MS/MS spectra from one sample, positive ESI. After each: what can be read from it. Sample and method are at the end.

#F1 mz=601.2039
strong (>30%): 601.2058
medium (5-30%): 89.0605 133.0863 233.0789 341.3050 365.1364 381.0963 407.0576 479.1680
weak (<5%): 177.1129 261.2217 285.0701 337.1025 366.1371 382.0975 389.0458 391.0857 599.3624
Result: Best ion formula, uncertain: C25H38NaO15+. The call may need more than this one scan. Observed at 436 s.

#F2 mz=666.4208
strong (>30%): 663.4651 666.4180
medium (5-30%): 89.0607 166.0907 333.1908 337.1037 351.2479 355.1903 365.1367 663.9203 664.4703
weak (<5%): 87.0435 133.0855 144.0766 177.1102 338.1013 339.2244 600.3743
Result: Fragments with one fitting formula: 89.0607 C4H9O2+, 87.0435 C4H7O2+. Formula: undetermined. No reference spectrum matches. Observed at 430 s.

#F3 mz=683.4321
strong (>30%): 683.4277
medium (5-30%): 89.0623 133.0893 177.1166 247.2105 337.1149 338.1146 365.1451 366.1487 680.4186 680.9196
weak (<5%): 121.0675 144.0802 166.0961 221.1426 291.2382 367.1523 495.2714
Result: Best ion formula, uncertain: C35H64NaO11+. This scan alone may not settle the call. Observed at 418 s.

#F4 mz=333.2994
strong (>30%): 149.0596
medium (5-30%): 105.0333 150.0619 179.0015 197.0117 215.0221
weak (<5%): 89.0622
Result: Ion formula C19H41O4+; adduct and structure open. This scan alone may not settle the call. Observed at 441 s.

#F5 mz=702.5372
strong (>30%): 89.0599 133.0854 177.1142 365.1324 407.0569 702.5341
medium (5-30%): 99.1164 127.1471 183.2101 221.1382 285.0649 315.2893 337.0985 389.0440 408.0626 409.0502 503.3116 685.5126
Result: Best ion formula, uncertain: C35H76NO12+. (p = 0.63). Observed at 438 s.
Peak assignments: 702.5341 precursor; 685.5126 C35H73O12+ (NH3 lost); 503.3116 C22H47O12+ (C13H29N lost); 315.2893 C19H39O3+; 221.1382 C10H21O5+; 183.2101 C13H27+; 177.1142 C8H17O4+; 133.0854 C6H13O3+; 127.1471 C9H19+; 99.1164 C7H15+; 89.0599 C4H9O2+
Possible structures for C35H72O12 [M+NH4]+ (probability): CCCCCCCCCCCCCOCCOCCOCCOCCOCCOCCOCCOCCOCCOCCOCCO: 0.34; CC(C)CCCCCCCCCCOCCOCCOCCOCCOCCOCCOCCOCCOCCOCCOCCO: 0.04; other: 0.62

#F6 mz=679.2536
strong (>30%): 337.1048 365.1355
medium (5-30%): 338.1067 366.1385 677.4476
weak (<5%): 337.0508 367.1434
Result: Tentative formulas, best first: C40H39O10+ (88% of fragment height). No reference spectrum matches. Observed at 436 s.

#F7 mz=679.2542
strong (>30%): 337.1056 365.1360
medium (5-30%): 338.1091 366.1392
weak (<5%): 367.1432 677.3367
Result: Tentative formulas, best first: C40H39O10+ (90% of fragment height). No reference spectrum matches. Observed at 425 s.

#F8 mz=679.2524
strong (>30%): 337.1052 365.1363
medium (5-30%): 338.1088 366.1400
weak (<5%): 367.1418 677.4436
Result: Tentative formulas, best first: C40H39O10+ (91% of fragment height). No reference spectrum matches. Observed at 435 s.

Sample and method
Sample origin: Homo sapiens
Mass spectrometer: maXis
Preparation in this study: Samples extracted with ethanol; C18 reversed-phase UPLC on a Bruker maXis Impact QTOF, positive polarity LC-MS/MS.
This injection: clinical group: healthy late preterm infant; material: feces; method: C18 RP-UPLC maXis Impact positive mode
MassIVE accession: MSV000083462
